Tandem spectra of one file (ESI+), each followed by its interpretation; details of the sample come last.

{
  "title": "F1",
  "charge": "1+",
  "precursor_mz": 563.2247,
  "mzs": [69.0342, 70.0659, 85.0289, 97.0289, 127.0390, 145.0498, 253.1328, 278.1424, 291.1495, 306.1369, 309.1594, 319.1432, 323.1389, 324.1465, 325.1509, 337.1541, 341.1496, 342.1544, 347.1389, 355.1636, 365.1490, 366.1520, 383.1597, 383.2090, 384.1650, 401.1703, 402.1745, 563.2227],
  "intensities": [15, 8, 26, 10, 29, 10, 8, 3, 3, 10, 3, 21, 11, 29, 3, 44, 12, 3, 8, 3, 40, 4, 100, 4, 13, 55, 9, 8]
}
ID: Mass differences fit C6H10O5 to 401.1703, C6H12O6 to 383.1597. Assigned ions: 401.1703 C21H25N2O6+, 383.1597 C21H23N2O5+, 365.1490 C21H21N2O4+, 337.1541 C20H21N2O3+. C27H35N2O11+; most likely C27H34N2O11 as [M+H]+. No structure assigned. Estimated probability 0.82. Elutes at 8.4 min.
Structure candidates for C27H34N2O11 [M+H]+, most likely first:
COC(=O)C1=COC(OC2OC(CO)C(O)C(O)C2O)C2C1CC1c3[nH]c4ccccc4c3CC[N+]1([O-])C2CO 19%
COC(=O)C1=COC(OC2OC(CO)C(O)C(O)C2O)C2C(O)CN3CCC4(C(=O)Nc5ccccc54)C3CC12 14%
not listed 67%

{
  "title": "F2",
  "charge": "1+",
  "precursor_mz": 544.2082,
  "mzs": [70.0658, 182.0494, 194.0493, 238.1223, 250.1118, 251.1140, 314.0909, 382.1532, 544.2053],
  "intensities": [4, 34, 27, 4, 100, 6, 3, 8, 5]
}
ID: Assigned ions: 194.0493 C7H8N5S+, 182.0494 C6H8N5S+. Ion formula probably C22H34N5O9S+. Estimated probability 0.81. Elutes at 8.4 min.
Structure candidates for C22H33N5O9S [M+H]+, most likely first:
CSc1nc(NCC=C(C)C)c2ncn(C3OC(CO)C(O)C3OC3OC(CO)C(O)C(O)C3O)c2n1 (in silico) 10%
not listed 90%

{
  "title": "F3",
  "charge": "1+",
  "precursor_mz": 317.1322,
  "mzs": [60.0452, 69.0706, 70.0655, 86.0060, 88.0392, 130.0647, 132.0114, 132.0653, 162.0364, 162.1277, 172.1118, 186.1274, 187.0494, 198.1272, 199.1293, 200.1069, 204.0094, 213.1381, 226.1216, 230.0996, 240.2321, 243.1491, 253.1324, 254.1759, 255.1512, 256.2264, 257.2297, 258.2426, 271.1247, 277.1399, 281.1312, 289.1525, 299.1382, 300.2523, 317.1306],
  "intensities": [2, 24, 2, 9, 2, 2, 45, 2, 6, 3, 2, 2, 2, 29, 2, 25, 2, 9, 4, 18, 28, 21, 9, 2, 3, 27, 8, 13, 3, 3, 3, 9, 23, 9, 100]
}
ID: By mass alone: 162.1277 C11H16N+, 130.0647 C9H8N+, 88.0392 C3H6NO2+, 69.0706 C5H9+. Elutes at 8.4 min.

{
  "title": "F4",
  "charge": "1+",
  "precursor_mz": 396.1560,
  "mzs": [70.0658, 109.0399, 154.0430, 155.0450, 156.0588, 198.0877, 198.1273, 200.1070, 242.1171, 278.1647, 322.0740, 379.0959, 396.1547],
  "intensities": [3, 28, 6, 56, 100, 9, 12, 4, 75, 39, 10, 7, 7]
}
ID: By mass alone: 155.0450 C6H7N2O3+, 109.0399 C5H5N2O+. Elutes at 8.4 min.

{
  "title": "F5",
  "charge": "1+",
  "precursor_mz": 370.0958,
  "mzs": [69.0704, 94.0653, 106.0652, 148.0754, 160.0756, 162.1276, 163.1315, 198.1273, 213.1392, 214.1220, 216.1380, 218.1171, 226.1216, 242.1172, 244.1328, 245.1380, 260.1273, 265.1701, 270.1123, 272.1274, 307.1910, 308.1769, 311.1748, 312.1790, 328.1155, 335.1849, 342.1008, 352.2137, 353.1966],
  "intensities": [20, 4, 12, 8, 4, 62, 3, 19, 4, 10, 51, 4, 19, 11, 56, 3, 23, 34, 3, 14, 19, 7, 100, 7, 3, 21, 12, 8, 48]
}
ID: Mass differences fit CO to 342.1008. By mass alone: 162.1276 C11H16N+, 106.0652 C7H8N+, 69.0704 C5H9+. Elutes at 8.4 min.

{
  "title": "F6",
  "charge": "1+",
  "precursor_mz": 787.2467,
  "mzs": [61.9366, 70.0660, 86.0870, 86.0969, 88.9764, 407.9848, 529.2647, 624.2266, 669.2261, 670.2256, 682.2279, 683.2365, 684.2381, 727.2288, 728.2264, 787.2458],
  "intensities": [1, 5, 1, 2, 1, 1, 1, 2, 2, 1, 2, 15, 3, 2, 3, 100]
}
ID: By mass alone: 86.0969 C5H12N+, 70.0660 C4H8N+. Elutes at 8.4 min.

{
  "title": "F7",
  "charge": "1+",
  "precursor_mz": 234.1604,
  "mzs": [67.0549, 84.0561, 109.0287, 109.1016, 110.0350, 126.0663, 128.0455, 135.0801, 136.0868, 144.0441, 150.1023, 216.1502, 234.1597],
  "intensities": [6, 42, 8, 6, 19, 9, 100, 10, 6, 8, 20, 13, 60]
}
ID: Mass differences fit H2O to 216.1502. By mass alone: 150.1023 C8H12N3+, 136.0868 C7H10N3+, 109.1016 C8H13+, 67.0549 C5H7+. Elutes at 8.4 min.

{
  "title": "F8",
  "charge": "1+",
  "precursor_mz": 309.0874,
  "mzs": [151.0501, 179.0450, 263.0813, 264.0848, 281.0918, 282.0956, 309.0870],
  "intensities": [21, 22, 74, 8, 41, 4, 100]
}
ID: Mass differences fit CO to 281.0918, CH2O2 to 263.0813. Assigned ions: 281.0918 C16H13N2O3+, 263.0813 C16H11N2O2+, 179.0450 C8H7N2O3+. [M+H]+ of C17H12N2O4, probably Flazin, O=C(O)c1cc2c([nH]c3ccccc32)c(-c2ccc(CO)o2)n1. Estimated probability 0.73. Elutes at 8.5 min.
Structure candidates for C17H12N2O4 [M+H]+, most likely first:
Flazin, O=C(O)c1cc2c([nH]c3ccccc32)c(-c2ccc(CO)o2)n1 73%
not listed 27%

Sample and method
Listed for the study as a whole: Maribacter ulvicola strain DSM 15366, Algoriphagus sp. PR1, Zobellia uliginosa, Labrenzia sp. 011
Preparation in this study: Cultures in marine broth; SPE extraction eluted with 20, 50 and 100% methanol; analysed by high-resolution ESI LC-MS/MS.
Medium: marine broth
Extract: SPE with methanol steps (20, 50, 100%)
Project: SPE extracts of four marine bacteria cultured in marine broth
